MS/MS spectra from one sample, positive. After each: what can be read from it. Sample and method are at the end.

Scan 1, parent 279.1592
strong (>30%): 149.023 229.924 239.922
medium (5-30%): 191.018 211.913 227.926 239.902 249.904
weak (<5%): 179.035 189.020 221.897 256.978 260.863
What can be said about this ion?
Best ion formula, uncertain: C16H23O4+. Much of the strong signal is not assigned to this ion. Observed at 123 s.

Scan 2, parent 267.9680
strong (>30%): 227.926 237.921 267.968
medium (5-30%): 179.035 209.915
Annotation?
Reads as inorganic or metal-containing ion. Observed at 125 s.

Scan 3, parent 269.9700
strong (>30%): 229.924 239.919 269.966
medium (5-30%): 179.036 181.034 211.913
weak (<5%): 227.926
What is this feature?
Reads as inorganic or metal-containing ion. Observed at 127 s.

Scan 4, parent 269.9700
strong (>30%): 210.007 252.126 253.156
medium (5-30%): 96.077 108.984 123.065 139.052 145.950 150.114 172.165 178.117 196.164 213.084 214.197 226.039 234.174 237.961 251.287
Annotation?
Reads as inorganic or metal-containing ion. This scan alone may not settle the call. Observed at 128 s.

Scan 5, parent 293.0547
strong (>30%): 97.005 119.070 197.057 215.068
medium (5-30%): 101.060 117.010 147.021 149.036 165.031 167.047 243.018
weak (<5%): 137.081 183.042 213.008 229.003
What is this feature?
Reads as inorganic or metal-containing ion. This scan alone may not settle the call. Observed at 142 s.

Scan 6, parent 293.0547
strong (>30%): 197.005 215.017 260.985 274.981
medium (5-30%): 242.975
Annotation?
Reads as inorganic or metal-containing ion. This scan alone may not settle the call. Observed at 142 s.

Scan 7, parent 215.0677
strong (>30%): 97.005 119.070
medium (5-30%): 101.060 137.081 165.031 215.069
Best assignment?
Best ion formula, uncertain: C6H16O6P+. Likely class: Organic phosphonic acids and derivatives. Observed at 150 s.
Peak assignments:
- 215.069 = C6H16O6P+ precursor
- 165.031 = C5H10O4P+
- 119.070 = C5H11O3+
- 101.060 = C5H9O2+
- 97.005 = CH6O3P+

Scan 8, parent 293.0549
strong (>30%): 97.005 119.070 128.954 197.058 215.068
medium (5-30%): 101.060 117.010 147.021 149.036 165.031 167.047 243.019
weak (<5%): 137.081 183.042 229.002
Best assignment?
Reads as inorganic or metal-containing ion. This scan alone may not settle the call. Observed at 154 s.

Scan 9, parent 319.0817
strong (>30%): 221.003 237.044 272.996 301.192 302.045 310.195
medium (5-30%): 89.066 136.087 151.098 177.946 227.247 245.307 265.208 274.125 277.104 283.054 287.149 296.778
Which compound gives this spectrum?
Fragments with one fitting formula: 151.098 C7H11N4+, 136.087 C7H10N3+. Observed at 157 s.

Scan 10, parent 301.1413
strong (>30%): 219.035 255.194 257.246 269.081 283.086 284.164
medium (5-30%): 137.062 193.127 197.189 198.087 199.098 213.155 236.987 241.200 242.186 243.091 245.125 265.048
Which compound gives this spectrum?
Best ion formula, uncertain: C16H22NaO4+. This ion alone may not settle the call. Much of the strong signal is not assigned to this ion. Observed at 160 s.

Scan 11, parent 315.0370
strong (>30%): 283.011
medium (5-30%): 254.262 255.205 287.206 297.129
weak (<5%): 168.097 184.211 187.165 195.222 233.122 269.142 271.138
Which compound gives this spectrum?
Reads as inorganic or metal-containing ion. This scan alone may not settle the call. Observed at 165 s.

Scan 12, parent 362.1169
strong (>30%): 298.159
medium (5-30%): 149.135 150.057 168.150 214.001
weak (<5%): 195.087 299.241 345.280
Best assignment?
The ion is C17H20N3O4S+. This scan alone may not settle the call. Much of the strong signal is not assigned to this ion. Observed at 175 s.

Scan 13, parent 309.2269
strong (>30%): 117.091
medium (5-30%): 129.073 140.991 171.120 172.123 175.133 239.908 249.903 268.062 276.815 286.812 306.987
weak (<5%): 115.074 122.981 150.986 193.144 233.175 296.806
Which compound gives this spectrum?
Ion C15H33O6+, likely [M+H]+ of C15H32O6; structure open. Observed at 176 s.
Ranked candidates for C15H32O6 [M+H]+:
- PPG (5), CC(O)COC(C)COC(C)COC(C)COC(C)CO: 0.08
- OCCCOCCCOCCCOCCCOCCCO: 0.07
- something else: 0.85
Peak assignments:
- 233.175 = C12H25O4+
- 175.133 = C9H19O3+
- 117.091 = C6H13O2+

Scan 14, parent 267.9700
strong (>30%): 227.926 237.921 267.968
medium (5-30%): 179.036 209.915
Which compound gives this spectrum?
Reads as inorganic or metal-containing ion. Observed at 186 s.

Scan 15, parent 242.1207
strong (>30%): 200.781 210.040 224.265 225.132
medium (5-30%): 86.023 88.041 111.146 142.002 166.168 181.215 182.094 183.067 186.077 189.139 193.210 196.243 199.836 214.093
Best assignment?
Best ion formula, uncertain: C12H20NO2S+. This scan alone may not settle the call. Much of the strong signal is not assigned to this ion. Observed at 198 s.

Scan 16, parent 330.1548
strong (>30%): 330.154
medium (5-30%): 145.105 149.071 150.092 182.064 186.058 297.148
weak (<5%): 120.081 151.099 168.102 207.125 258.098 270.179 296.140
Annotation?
Losses from the precursor: C6H12O6 to 150.092. Fragments with one fitting formula: 150.092 C9H12NO+. Observed at 198 s.

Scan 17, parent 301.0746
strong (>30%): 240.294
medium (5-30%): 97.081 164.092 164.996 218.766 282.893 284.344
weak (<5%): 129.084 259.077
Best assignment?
Best ion formula, uncertain: C16H14ClN2O2+. This scan alone may not settle the call. Observed at 210 s.

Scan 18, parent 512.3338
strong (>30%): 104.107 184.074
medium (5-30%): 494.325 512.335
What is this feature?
A weak lead: LPC 16:0;O, C24H50NO8P, [M+H]+. Observed at 215 s.
Peak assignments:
- 512.335 = C24H51NO8P+ precursor
- 494.325 = C24H49NO7P+
- 184.074 = C5H15NO4P+
- 104.107 = C5H14NO+

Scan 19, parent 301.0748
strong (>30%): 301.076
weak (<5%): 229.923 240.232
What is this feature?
Best ion formula, uncertain: C14H13N4O2S+. Observed at 221 s.

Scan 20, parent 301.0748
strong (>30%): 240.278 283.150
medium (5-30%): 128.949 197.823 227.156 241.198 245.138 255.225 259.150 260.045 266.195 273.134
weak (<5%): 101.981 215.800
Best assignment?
Best ion formula, uncertain: C14H13N4O2S+. This scan alone may not settle the call. Much of the strong signal is not assigned to this ion. Observed at 221 s.

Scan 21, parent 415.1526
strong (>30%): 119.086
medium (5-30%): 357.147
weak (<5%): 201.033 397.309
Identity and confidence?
Fragments with one fitting formula: 119.086 C9H11+. Candidate ion formulas, none certain: C18H27N2O7S+ (61% of fragment height). Observed at 221 s.

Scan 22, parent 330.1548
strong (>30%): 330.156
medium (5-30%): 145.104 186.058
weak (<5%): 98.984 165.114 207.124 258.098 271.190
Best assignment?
Candidate ion formulas, none certain: C16H28NO2S2+ (78% of fragment height). Observed at 227 s.

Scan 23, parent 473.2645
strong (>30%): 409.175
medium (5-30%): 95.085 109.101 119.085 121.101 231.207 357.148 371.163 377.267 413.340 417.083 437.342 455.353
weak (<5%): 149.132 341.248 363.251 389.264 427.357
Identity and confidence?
Fragments with one fitting formula: 121.101 C9H13+, 119.085 C9H11+, 109.101 C8H13+, 95.085 C7H11+. Observed at 234 s.

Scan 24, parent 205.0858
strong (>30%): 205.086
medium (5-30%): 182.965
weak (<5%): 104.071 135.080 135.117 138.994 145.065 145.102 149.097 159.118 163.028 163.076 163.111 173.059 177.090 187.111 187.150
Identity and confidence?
Best ion formula, uncertain: C12H13O3+. This scan alone may not settle the call. Observed at 237 s.

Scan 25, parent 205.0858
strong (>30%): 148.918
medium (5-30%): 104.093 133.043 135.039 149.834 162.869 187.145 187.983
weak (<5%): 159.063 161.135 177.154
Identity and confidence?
Best ion formula, uncertain: C12H13O3+. This scan alone may not settle the call. Much of the strong signal is not assigned to this ion. Observed at 238 s.

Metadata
Species: Homo sapiens
Acquired on: LTQ Velos ETD
Method: LC-MS/MS lipidomics, positive mode
Material: blood plasma
Clinical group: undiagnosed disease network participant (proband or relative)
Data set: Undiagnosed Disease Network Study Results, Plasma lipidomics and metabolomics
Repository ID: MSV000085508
